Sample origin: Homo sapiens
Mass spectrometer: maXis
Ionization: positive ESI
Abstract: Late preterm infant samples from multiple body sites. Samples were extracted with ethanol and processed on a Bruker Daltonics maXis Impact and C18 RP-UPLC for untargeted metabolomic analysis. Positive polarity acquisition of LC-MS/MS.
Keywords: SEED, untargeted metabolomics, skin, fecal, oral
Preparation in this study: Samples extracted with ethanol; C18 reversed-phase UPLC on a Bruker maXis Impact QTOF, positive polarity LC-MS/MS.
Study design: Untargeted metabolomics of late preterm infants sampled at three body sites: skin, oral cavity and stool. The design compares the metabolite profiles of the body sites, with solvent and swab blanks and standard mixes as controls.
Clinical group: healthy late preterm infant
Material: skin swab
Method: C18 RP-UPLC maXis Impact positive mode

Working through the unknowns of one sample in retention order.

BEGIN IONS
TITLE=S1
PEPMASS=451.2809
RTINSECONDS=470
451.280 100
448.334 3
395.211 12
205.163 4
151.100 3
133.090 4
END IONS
Composition C27H40NaO4+; not identified further. This ion alone may not settle the call.

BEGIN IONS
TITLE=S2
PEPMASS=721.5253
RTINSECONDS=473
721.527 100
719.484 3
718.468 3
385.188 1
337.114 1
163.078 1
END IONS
Composition C40H74NaO9+; not identified further. This ion alone may not settle the call.

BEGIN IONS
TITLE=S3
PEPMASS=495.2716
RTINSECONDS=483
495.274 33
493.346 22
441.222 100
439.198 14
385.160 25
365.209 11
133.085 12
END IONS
Tentative composition C30H40O4P+. This scan alone may not settle the call.
Chance of each structure for C30H39O4P [M+H]+: tris(4-tert-butylphenyl) phosphate, CC(C)(C)c1ccc(OP(=O)(Oc2ccc(C(C)(C)C)cc2)Oc2ccc(C(C)(C)C)cc2)cc1 0.25; tris[4-(2-methylpropyl)phenyl] phosphate, CC(C)Cc1ccc(OP(=O)(Oc2ccc(CC(C)C)cc2)Oc2ccc(CC(C)C)cc2)cc1 0.08; other 0.67

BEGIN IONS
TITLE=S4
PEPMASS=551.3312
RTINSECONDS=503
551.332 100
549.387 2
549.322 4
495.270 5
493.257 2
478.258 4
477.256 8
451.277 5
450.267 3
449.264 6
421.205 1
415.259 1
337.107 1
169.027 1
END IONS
Precursor loses C4H8 to 495.270. Tentative composition C33H44FN2O4+. This scan alone may not settle the call.
Chance of each structure for C33H43FN2O4 [M+H]+: Cc1nc2c(cc(C3CCC(C)(C)CC3)n2C)c(-c2cc(F)c3c(c2C)CCCO3)c1C(OC(C)(C)C)C(=O)O 0.27; other 0.73

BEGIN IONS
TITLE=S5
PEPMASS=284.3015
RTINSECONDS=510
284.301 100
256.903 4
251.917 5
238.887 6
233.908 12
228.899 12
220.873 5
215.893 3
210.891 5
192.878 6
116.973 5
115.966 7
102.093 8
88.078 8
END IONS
Reads as inorganic or metal-containing ion. This scan alone may not settle the call.

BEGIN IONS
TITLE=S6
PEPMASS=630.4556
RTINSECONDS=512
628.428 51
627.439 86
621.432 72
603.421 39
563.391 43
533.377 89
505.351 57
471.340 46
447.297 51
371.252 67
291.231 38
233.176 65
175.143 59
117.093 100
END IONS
Composition C32H65NNaO9+; not identified further. This ion alone may not settle the call.

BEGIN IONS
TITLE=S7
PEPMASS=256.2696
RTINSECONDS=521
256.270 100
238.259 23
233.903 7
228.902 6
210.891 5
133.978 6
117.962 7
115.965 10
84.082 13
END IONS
Precursor loses H2O to 238.259. No formula scored well. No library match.

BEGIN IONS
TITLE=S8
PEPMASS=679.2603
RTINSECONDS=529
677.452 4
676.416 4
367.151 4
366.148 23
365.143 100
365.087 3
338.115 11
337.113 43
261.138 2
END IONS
Formula candidates: C33H43O15+, score 0.35. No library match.

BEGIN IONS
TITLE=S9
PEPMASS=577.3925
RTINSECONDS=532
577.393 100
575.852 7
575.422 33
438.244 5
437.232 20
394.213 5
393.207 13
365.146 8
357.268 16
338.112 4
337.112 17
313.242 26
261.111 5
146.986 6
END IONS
Main product ions: 437.232 C18H38NaO10+, 393.207 C16H34NaO9+, 365.146 C13H26NaO10+, 337.112 C11H22NaO10+. Tentative composition C28H58NaO10+.

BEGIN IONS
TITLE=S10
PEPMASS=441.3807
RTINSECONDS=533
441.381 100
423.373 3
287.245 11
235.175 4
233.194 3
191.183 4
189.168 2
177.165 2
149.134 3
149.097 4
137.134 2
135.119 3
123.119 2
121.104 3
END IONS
Precursor loses H2O to 423.373. Small ions: 149.134 C11H17+, 137.134 C10H17+, 123.119 C9H15+. No formula scored well. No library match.

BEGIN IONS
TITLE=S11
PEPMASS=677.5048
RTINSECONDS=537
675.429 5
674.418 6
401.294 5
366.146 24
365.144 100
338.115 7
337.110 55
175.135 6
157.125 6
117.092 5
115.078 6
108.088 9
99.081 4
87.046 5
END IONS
Tentative composition C37H70N2NaO7+. This scan alone may not settle the call.
Chance of each structure for C37H70N2O7 [M+Na]+: CC(C)CCCCCCCCCCCC(=O)OC(CCCCCCCCCCCC(C)C)CC(=O)NCC(=O)NC(CO)C(=O)O 0.31; other 0.69

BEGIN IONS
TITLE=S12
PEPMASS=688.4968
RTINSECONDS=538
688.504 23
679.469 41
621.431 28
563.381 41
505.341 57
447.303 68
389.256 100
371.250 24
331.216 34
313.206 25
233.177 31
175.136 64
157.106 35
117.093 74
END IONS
Tentative composition C37H70NO10+. This ion alone may not settle the call.

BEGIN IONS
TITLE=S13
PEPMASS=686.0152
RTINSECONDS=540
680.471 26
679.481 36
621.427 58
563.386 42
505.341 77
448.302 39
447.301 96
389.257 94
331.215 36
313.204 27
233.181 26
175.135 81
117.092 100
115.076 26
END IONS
No formula scored well. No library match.

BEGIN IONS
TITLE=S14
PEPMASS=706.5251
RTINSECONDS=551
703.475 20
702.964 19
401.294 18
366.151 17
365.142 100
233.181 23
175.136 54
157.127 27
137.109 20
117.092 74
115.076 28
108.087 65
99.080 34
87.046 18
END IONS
Tentative composition C41H73NO6P+. This ion alone may not settle the call.

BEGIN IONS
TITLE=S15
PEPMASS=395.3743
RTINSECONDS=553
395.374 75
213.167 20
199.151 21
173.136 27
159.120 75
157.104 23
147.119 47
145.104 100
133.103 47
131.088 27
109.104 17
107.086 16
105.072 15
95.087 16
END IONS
Small ions: 95.087 C7H11+. No formula scored well. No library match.

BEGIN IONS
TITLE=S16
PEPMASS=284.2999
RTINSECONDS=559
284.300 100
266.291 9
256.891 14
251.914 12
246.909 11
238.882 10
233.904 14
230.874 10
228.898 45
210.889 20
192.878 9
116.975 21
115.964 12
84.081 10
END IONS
Reads as inorganic or metal-containing ion.

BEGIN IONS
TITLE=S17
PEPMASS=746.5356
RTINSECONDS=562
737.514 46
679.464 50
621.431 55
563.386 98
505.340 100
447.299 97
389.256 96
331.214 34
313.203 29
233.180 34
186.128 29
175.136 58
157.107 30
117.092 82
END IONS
No formula scored well. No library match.

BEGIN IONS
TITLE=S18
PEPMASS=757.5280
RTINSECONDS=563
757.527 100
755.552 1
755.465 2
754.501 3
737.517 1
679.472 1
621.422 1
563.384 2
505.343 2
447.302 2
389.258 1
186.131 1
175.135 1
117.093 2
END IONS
Tentative composition C42H75N2NaO6P+. This ion alone may not settle the call.

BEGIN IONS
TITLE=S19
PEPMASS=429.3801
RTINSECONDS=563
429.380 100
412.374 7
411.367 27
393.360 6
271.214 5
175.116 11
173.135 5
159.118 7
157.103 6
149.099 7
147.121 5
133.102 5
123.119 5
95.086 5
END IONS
Precursor loses H2O to 411.367, 2 H2O to 393.360. No formula scored well. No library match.

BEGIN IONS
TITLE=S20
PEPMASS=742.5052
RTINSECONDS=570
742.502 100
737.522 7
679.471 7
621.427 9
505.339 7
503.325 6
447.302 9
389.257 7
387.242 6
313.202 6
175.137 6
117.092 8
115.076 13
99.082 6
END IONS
Formula candidates: C40H73NO9P+, score 0.24; C47H68NO6+, score 0.11. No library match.

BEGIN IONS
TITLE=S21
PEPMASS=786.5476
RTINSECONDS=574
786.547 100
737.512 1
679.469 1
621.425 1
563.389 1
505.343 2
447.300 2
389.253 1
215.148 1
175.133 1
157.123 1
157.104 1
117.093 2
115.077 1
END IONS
Tentatively the lipid PC O-36:6 (C44H78NO7P, [M+Na]+). This ion alone may not settle the call.

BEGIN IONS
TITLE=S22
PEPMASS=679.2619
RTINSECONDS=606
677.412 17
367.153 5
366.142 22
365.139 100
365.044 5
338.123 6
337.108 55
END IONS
Formula candidates: C33H43O15+, score 0.26. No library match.

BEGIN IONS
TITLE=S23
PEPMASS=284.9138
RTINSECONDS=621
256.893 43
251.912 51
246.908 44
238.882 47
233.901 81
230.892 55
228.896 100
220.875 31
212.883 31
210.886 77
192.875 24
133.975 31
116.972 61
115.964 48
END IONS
Reads as inorganic or metal-containing ion.

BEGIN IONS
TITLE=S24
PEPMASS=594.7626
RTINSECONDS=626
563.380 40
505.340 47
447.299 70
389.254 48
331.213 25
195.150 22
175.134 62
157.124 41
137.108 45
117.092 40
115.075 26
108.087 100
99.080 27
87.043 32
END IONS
Small ions: 157.124 C9H17O2+, 87.043 C4H7O2+. No formula scored well. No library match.

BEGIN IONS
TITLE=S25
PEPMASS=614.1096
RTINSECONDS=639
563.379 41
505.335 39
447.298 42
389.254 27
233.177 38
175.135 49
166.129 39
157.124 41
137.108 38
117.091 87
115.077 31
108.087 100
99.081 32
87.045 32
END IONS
Small ions: 137.108 C8H13N2+, 87.045 C4H7O2+. No formula scored well. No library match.

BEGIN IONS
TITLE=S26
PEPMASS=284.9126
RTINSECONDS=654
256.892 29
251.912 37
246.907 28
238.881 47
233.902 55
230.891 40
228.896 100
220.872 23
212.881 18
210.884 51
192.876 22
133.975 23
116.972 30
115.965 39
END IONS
Reads as inorganic or metal-containing ion.

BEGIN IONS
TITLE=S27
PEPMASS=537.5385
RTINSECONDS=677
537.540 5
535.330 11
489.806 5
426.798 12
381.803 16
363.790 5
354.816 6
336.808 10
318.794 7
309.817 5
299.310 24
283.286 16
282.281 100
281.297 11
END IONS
Tentatively N-[2-(hexadecanoylamino)ethyl]hexadecanamide, CCCCCCCCCCCCCCCC(=O)NCCNC(=O)CCCCCCCCCCCCCCC or a related isomer (C34H68N2O2, [M+H]+). Class: Fatty Acyls.
Chance of each structure for C34H68N2O2 [M+H]+: N-[2-(hexadecanoylamino)ethyl]hexadecanamide, CCCCCCCCCCCCCCCC(=O)NCCNC(=O)CCCCCCCCCCCCCCC 0.66; other 0.34

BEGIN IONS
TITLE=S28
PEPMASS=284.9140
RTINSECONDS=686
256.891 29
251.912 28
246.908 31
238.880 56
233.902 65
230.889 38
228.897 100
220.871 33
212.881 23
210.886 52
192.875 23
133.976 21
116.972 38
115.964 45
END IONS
Reads as inorganic or metal-containing ion.

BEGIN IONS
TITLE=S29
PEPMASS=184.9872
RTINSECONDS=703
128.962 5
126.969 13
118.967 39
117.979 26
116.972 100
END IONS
Reads as inorganic or metal-containing ion.
